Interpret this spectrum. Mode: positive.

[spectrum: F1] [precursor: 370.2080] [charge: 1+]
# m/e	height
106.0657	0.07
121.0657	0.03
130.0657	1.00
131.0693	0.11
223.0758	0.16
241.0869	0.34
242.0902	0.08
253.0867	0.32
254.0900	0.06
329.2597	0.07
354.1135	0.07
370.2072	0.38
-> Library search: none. No confident formula. By mass alone: 130.0657 C9H8N+, 106.0657 C7H8N+. Commonly read as 130.0657 (indole methylene), though other structures fit. Eluted at 1087 s.

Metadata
Organism or sample type: Cyrtopodium glutiniferum
MS platform: Q Exactive Plus
Preparation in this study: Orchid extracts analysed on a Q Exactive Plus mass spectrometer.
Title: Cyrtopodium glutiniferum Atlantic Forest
